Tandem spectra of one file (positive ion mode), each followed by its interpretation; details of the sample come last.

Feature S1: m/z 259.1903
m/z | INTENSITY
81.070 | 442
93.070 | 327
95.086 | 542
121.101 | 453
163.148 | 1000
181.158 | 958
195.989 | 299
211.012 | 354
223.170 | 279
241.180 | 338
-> Ion C14H27O4+, likely [M+H]+ of C14H26O4; structure open. (p = 0.88). RT 435 s.
Assigned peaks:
  81.070 C6H9+
  93.070 C7H9+
  95.086 C7H11+
  121.101 C9H13+
  163.148 C12H19+ (loss of C2H8O4)
  181.158 C12H21O+ (loss of C2H6O3)
  223.170 C14H23O2+ (loss of 2 H2O)
  241.180 C14H25O3+ (loss of H2O)

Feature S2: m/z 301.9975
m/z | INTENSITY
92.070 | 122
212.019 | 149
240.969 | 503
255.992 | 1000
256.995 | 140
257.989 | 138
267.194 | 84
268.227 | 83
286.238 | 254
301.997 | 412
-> Reads as metal adduct ion. (p = 0.57). RT 409 s.

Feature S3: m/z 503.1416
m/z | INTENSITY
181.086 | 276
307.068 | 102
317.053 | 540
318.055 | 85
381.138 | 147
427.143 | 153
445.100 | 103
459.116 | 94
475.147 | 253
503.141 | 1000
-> Ion C23H27N4O5S2+, likely [M+H]+ of C23H26N4O5S2; structure open. (p = 0.71). RT 405 s.
Assigned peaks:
  181.086 C10H13O3+
  307.068 C13H15N4OS2+
  317.053 C14H13N4OS2+
  381.138 C20H21N4O2S+
  427.143 C21H23N4O4S+ (loss of C2H4OS)
  445.100 C20H21N4O4S2+ (loss of C3H6O)
  459.116 C21H23N4O4S2+ (loss of C2H4O)
  475.147 C22H27N4O4S2+ (loss of CO)
  503.141 C23H27N4O5S2+ precursor

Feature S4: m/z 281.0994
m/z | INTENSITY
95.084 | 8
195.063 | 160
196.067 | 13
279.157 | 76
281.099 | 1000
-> Ion C12H18NaO6+, likely [M+Na]+ of C12H18O6; structure open. (p = 0.75). RT 406 s.
Assigned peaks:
  195.063 C8H12NaO4+ (loss of C4H6O2)
  281.099 C12H18NaO6+ precursor
Candidates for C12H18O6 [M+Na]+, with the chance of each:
  CC(=O)C1(C)CC2(O)OC(C)(C(C)=O)OC2(C)O1, p=0.16
  4,8,12-trimethyl-1,5,9-trioxacyclododecane-2,6,10-trione, CC1CC(=O)OC(C)CC(=O)OC(C)CC(=O)O1, p=0.08
  something else, p=0.76

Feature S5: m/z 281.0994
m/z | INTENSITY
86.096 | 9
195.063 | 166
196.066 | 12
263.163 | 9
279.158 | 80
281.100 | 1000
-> Ion C12H18NaO6+, likely [M+Na]+ of C12H18O6; structure open. (p = 0.75). RT 405 s.
Assigned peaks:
  195.063 C8H12NaO4+ (loss of C4H6O2)
  281.100 C12H18NaO6+ precursor
Candidates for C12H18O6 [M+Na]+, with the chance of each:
  CC(=O)C1(C)CC2(O)OC(C)(C(C)=O)OC2(C)O1, p=0.16
  4,8,12-trimethyl-1,5,9-trioxacyclododecane-2,6,10-trione, CC1CC(=O)OC(C)CC(=O)OC(C)CC(=O)O1, p=0.08
  something else, p=0.76

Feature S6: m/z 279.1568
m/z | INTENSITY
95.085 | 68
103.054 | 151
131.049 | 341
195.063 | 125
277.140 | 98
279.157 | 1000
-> Ion formula probably C14H24NaO4+. (p = 0.59). RT 431 s.
Assigned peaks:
  95.085 C7H11+
  103.054 C8H7+
  131.049 C9H7O+
  195.063 C8H12NaO4+ (loss of C6H12)
  279.157 C14H24NaO4+ precursor

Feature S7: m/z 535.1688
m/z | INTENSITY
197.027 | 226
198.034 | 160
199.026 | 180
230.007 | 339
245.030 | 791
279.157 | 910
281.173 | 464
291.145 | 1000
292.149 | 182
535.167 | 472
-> Ion formula probably C24H31N4O6S2+. This ion alone may not settle the call. (p = 0.69). RT 442 s.
Assigned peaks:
  197.027 C9H9O3S+
  279.157 C14H21N3O3+•
  281.173 C14H23N3O3+•
  535.167 C24H31N4O6S2+ precursor

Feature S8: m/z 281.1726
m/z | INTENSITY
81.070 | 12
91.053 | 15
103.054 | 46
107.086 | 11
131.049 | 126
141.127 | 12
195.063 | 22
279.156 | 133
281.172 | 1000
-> Ion formula probably C14H26NaO4+. RT 434 s.

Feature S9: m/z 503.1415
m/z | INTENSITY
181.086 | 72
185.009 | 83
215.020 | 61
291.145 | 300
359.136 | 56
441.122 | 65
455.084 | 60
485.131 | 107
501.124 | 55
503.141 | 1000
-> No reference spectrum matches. Tentative formulas, best first: C23H27N4O5S2+ 0.26. Precursor loses H2O to 485.131. RT 419 s.

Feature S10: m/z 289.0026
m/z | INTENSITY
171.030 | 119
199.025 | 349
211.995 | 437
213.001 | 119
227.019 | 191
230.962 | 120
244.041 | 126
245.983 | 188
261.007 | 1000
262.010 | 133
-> Ion C11H13O3S3+, likely [M+H]+ of C11H12O3S3; structure open. (p = 0.84). RT 434 s.
Assigned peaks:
  171.030 C8H11S2+
  199.025 C9H11OS2+ (loss of C2H2O2S)
  211.995 C9H8O2S2+•
  227.019 C10H11O2S2+ (loss of CH2OS)
  245.983 C9H10O2S3+•
  261.007 C10H13O2S3+ (loss of CO)
Candidates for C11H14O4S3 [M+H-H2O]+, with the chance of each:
  CSc1c(O)c(SC)c(SC)c(O)c1CC(=O)O, p=0.11
  something else, p=0.89

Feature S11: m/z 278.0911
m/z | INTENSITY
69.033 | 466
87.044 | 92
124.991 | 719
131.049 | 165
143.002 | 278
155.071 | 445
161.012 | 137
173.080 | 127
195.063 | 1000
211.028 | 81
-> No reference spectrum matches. No confident formula. By mass alone: 155.071 C8H11O3+, 87.044 C4H7O2+, 69.033 C4H5O+. RT 420 s.

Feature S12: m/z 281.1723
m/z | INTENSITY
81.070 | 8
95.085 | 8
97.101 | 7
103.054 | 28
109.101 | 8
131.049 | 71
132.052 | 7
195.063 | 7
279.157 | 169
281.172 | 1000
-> Ion C14H26NaO4+, likely [M+Na]+ of C14H26O4; structure open. RT 435 s.

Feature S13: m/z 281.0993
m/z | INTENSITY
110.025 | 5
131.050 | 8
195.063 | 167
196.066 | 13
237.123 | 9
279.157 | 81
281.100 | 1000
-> Ion C12H18NaO6+, likely [M+Na]+ of C12H18O6; structure open. (p = 0.76). RT 418 s.
Assigned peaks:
  131.050 C9H7O+
  195.063 C8H12NaO4+ (loss of C4H6O2)
  281.100 C12H18NaO6+ precursor
Candidates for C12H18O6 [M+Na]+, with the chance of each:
  CC(=O)C1(C)CC2(O)OC(C)(C(C)=O)OC2(C)O1, p=0.16
  4,8,12-trimethyl-1,5,9-trioxacyclododecane-2,6,10-trione, CC1CC(=O)OC(C)CC(=O)OC(C)CC(=O)O1, p=0.08
  something else, p=0.76

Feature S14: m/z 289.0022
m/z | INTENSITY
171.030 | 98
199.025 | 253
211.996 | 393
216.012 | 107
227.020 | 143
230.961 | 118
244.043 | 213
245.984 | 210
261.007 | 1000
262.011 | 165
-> Ion C11H13O3S3+, likely [M+H]+ of C11H12O3S3; structure open. (p = 0.83). RT 433 s.
Assigned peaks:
  171.030 C8H11S2+
  199.025 C9H11OS2+ (loss of C2H2O2S)
  211.996 C9H8O2S2+•
  227.020 C10H11O2S2+ (loss of CH2OS)
  230.961 C8H7O2S3+ (loss of C3H6O)
  245.984 C9H10O2S3+•
  261.007 C10H13O2S3+ (loss of CO)
Candidates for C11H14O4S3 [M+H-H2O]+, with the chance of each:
  CSc1c(O)c(SC)c(SC)c(O)c1CC(=O)O, p=0.11
  something else, p=0.89

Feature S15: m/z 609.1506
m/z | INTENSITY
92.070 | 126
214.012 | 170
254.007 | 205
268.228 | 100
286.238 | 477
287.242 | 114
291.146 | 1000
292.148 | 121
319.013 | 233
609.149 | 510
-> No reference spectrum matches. No confident formula. By mass alone: 92.070 C3H10NO2+. RT 404 s.

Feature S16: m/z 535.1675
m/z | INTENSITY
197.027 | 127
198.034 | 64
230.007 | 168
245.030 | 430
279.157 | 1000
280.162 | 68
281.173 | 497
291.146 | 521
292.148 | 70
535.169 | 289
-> Ion formula probably C24H31N4O6S2+. This ion alone may not settle the call. (p = 0.73). RT 441 s.
Assigned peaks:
  197.027 C9H9O3S+
  279.157 C14H21N3O3+•
  281.173 C14H23N3O3+•
  291.146 C14H19N4O3+
  535.169 C24H31N4O6S2+ precursor

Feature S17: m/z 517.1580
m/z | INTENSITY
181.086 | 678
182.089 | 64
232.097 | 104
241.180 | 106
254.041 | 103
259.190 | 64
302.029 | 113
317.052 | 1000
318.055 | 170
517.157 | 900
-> Ion formula probably C24H29N4O5S2+. (p = 0.77). RT 438 s.
Assigned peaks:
  181.086 C10H13O3+
  232.097 C13H14NO3+
  254.041 C10H12N3OS2+
  317.052 C14H13N4OS2+
  517.157 C24H29N4O5S2+ precursor

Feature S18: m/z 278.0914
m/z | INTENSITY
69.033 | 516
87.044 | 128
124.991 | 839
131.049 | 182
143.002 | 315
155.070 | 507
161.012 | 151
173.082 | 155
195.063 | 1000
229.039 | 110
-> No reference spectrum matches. No confident formula. By mass alone: 155.070 C8H11O3+, 87.044 C4H7O2+, 69.033 C4H5O+. RT 422 s.

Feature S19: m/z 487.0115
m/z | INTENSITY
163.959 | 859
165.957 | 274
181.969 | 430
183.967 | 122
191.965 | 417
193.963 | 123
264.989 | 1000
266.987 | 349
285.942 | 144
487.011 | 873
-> Reads as inorganic or metal-containing ion. (p = 0.80). RT 439 s.

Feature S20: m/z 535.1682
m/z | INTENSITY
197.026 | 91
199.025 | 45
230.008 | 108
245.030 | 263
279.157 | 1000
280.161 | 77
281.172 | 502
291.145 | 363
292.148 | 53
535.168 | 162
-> Ion formula probably C24H31N4O6S2+. This ion alone may not settle the call. (p = 0.74). RT 440 s.
Assigned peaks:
  197.026 C9H9O3S+
  279.157 C14H21N3O3+•
  535.168 C24H31N4O6S2+ precursor

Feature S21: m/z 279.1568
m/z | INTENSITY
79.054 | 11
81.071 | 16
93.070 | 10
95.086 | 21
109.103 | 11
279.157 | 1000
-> Ion formula probably C14H24NaO4+. This scan alone may not settle the call. (p = 0.86). RT 445 s.
Assigned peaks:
  79.054 C6H7+
  81.071 C6H9+
  93.070 C7H9+
  95.086 C7H11+
  279.157 C14H24NaO4+ precursor
Candidates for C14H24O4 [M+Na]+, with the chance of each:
  CC=C(C)CC(C)C1OC(=O)C(C)(O)C(O)C1C, p=0.10
  CC(=O)OC1CC(C(C)C)C(OC(C)=O)CC1C, p=0.04
  [2-(1-acetyloxypentyl)cyclopentyl] acetate, CCCCC(OC(C)=O)C1CCCC1OC(C)=O, p=0.03
  something else, p=0.83

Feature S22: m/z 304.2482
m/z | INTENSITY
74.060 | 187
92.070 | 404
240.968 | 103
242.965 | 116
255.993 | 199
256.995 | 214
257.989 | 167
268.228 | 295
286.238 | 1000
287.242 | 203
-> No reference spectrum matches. Tentative formulas, best first: C16H34NO4+ 0.96. Top candidate: [M+H]+ of C16H33NO4. Assuming C16H34NO4+: fragments: 286.238 C16H32NO3+, 268.228 C16H30NO2+, 92.070 C3H10NO2+, 74.060 C3H8NO+. Precursor loses H2O to 286.238, 2 H2O to 268.228. RT 408 s.

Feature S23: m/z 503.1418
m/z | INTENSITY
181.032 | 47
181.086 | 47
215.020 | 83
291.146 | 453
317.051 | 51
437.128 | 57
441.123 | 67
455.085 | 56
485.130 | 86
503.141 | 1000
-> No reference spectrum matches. Tentative formulas, best first: C23H27N4O5S2+ 0.10. Precursor loses H2O to 485.130. RT 417 s.

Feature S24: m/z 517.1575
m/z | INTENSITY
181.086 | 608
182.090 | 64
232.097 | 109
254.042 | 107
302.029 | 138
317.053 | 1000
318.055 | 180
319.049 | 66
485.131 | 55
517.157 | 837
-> Ion C24H29N4O5S2+, likely [M+H]+ of C24H28N4O5S2; structure open. (p = 0.70). RT 441 s.
Assigned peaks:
  181.086 C10H13O3+
  232.097 C13H14NO3+
  254.042 C10H12N3OS2+
  302.029 C15H12NO2S2+
  317.053 C14H13N4OS2+
  319.049 C13H11N4O4S+
  485.131 C23H25N4O4S2+ (loss of CH4O)
  517.157 C24H29N4O5S2+ precursor

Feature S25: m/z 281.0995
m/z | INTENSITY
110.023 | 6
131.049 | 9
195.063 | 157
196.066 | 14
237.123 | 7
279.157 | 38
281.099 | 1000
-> Ion C12H18NaO6+, likely [M+Na]+ of C12H18O6; structure open. (p = 0.75). RT 420 s.
Assigned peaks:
  131.049 C9H7O+
  195.063 C8H12NaO4+ (loss of C4H6O2)
  281.099 C12H18NaO6+ precursor
Candidates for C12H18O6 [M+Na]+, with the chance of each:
  CC(=O)C1(C)CC2(O)OC(C)(C(C)=O)OC2(C)O1, p=0.16
  4,8,12-trimethyl-1,5,9-trioxacyclododecane-2,6,10-trione, CC1CC(=O)OC(C)CC(=O)OC(C)CC(=O)O1, p=0.08
  something else, p=0.76

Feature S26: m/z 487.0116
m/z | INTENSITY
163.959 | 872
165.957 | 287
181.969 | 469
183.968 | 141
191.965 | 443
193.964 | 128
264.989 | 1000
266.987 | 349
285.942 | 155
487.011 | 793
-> Reads as inorganic or metal-containing ion. (p = 0.80). RT 438 s.

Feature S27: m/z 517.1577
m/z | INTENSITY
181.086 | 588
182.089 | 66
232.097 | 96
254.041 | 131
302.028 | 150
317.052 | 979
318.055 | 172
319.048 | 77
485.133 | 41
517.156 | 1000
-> Ion C24H29N4O5S2+, likely [M+H]+ of C24H28N4O5S2; structure open. (p = 0.70). RT 428 s.
Assigned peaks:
  181.086 C10H13O3+
  232.097 C13H14NO3+
  254.041 C10H12N3OS2+
  317.052 C14H13N4OS2+
  517.156 C24H29N4O5S2+ precursor

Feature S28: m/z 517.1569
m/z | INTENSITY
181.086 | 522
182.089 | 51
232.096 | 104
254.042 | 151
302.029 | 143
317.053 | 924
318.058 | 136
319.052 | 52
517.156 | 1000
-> Ion C24H29N4O5S2+, likely [M+H]+ of C24H28N4O5S2; structure open. (p = 0.70). RT 427 s.
Assigned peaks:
  181.086 C10H13O3+
  232.096 C13H14NO3+
  254.042 C10H12N3OS2+
  302.029 C13H10N4OS2+•
  317.053 C14H13N4OS2+
  319.052 C10H15N4O4S2+
  517.156 C24H29N4O5S2+ precursor

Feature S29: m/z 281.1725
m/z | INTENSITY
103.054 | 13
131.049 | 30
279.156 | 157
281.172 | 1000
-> Ion C14H26NaO4+, likely [M+Na]+ of C14H26O4; structure open. RT 437 s.

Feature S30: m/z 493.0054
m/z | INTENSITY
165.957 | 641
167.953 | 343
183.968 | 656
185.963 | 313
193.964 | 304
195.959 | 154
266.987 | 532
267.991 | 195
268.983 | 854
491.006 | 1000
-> Reads as inorganic or metal-containing ion. (p = 0.80). RT 444 s.

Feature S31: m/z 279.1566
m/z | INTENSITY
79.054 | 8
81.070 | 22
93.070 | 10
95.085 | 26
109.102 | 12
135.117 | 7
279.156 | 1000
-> Ion C14H24NaO4+, likely [M+Na]+ of C14H24O4; structure open. (p = 0.83). RT 446 s.
Assigned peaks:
  79.054 C6H7+
  81.070 C6H9+
  93.070 C7H9+
  95.085 C7H11+
  109.102 C8H13+
  135.117 C10H15+
  279.156 C14H24NaO4+ precursor

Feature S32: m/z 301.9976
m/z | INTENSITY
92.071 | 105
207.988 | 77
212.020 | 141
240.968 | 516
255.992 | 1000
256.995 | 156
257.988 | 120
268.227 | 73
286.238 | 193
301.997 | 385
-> Reads as metal adduct ion. (p = 0.57). RT 410 s.

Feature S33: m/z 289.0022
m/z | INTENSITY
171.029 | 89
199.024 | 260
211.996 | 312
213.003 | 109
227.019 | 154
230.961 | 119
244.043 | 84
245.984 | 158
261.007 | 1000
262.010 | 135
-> Ion C11H13O3S3+, likely [M+H]+ of C11H12O3S3; structure open. (p = 0.83). RT 447 s.
Assigned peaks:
  171.029 C8H11S2+
  199.024 C9H11OS2+ (loss of C2H2O2S)
  211.996 C9H8O2S2+•
  213.003 C9H9O2S2+ (loss of C2H4OS)
  227.019 C10H11O2S2+ (loss of CH2OS)
  230.961 C8H7O2S3+ (loss of C3H6O)
  245.984 C9H10O2S3+•
  261.007 C10H13O2S3+ (loss of CO)
Candidates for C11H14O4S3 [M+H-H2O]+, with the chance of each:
  CSc1c(O)c(SC)c(SC)c(O)c1CC(=O)O, p=0.11
  something else, p=0.89

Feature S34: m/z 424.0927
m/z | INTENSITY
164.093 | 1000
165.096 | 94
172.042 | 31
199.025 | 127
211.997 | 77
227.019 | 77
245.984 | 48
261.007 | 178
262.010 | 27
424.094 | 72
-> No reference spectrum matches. Tentative formulas, best first: C16H18N5O7S+ 0.13. By mass alone: 164.093 C7H10N5+. RT 406 s.

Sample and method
Species: Burkholderia cenocepacia
Mass spectrometer: impact II
Preparation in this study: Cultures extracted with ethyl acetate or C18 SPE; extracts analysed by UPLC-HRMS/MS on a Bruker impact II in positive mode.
Method: positive mode, impact II
Strain: K56-2
Genotype: hmgA mutant (pyomelanin-producing)
Medium: synthetic CF sputum medium (SCFM2)
Data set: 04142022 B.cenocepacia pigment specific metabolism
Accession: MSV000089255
